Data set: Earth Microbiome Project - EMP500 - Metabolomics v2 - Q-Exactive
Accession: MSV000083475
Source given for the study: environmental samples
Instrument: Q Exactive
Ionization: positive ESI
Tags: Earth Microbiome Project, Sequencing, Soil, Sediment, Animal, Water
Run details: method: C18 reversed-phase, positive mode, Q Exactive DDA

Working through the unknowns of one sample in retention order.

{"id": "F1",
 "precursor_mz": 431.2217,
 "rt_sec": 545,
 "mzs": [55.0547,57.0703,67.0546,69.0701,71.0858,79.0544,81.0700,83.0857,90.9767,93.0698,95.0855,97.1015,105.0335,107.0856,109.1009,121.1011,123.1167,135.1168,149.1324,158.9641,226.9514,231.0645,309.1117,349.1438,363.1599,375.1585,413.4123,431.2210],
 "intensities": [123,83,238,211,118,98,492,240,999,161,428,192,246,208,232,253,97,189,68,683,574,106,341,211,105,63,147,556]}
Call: The ion is C28H31O4+. Likely class: Benzene and substituted derivatives. A better scan would help confirm this.
Fragment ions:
  431.2210: C28H31O4+ (precursor)
  375.1585: C24H23O4+ loss of C4H8
  363.1599: C23H23O4+ loss of C5H8
  349.1438: C22H21O4+ loss of C6H10
  309.1117: C19H17O4+ loss of C9H14
  231.0645: C13H11O4+
  149.1324: C11H17+
  109.1009: C8H13+
  107.0856: C8H11+
  105.0335: C7H5O+
  97.1015: C7H13+
  95.0855: C7H11+
  93.0698: C7H9+
  83.0857: C6H11+
  81.0700: C6H9+
  79.0544: C6H7+
  71.0858: C5H11+
  69.0701: C5H9+
  67.0546: C5H7+
  57.0703: C4H9+
  55.0547: C4H7+

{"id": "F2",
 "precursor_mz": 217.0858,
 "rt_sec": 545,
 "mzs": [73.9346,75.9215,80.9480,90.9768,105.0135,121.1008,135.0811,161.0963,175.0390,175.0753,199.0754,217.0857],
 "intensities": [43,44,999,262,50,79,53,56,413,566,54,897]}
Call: Neutral losses: C2H2O to 175.0753, C3H6 to 175.0390. No formula scored well. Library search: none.

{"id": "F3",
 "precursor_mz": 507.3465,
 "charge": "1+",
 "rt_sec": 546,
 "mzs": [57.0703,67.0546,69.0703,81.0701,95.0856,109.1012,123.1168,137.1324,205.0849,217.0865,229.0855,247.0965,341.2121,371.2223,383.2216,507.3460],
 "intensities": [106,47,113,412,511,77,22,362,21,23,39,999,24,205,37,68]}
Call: Tentative composition C33H47O4+.
Fragment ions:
  507.3460: C33H47O4+ (precursor)
  371.2223: C23H31O4+ loss of C10H16
  247.0965: C14H15O4+
  137.1324: C10H17+
  109.1012: C8H13+
  95.0856: C7H11+
  81.0701: C6H9+
  69.0703: C5H9+
  67.0546: C5H7+
  57.0703: C4H9+

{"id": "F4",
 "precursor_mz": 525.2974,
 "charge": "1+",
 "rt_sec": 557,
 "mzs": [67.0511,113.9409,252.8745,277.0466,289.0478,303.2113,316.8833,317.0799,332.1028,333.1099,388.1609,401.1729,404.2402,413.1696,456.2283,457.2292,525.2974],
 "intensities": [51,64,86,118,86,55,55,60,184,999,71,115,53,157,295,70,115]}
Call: Ion C33H42NaO4+, likely [M+Na]+ of C33H42O4; structure open.
Fragment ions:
  525.2974: C33H42NaO4+ (precursor)
  456.2283: C28H33NaO4+•
  401.1729: C24H26NaO4+ loss of C9H16
  333.1099: C19H18NaO4+ loss of C14H24
  332.1028: C19H17NaO4+•
  303.2113: C23H27+
  289.0478: C16H10NaO4+
  277.0466: C15H10NaO4+

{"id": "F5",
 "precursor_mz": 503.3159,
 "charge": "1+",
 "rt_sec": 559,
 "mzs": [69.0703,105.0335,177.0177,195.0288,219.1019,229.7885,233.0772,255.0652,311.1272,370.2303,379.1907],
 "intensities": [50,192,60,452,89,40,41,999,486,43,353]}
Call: Tentative composition C33H43O4+.
Fragment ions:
  379.1907: C24H27O4+ loss of C9H16
  311.1272: C19H19O4+ loss of C14H24
  255.0652: C15H11O4+
  219.1019: C13H15O3+
  177.0177: C9H5O4+
  105.0335: C7H5O+
  69.0703: C5H9+

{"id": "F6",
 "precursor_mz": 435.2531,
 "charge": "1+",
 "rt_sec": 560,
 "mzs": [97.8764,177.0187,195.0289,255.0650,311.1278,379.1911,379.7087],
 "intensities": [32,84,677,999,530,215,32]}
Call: Ion C28H35O4+, likely [M+H]+ of C28H34O4; structure open.
Fragment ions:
  379.1911: C24H27O4+ loss of C4H8
  311.1278: C19H19O4+ loss of C9H16
  255.0650: C15H11O4+ loss of C13H24
  177.0187: C9H5O4+

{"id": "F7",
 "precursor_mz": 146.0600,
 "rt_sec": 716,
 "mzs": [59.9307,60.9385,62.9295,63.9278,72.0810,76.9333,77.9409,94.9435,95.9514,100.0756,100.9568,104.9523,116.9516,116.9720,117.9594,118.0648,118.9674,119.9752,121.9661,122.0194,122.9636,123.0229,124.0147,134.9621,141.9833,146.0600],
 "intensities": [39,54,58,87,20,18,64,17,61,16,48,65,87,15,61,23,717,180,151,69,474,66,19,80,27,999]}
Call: Tentative composition C9H8NO+. Much of the strong signal is not assigned to this ion.

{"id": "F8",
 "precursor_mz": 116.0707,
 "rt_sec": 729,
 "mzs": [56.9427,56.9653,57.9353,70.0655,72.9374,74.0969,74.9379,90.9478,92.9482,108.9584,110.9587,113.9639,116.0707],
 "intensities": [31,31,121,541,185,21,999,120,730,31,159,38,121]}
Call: The ion is C5H10NO2+. Much of the strong signal is not assigned to this ion.
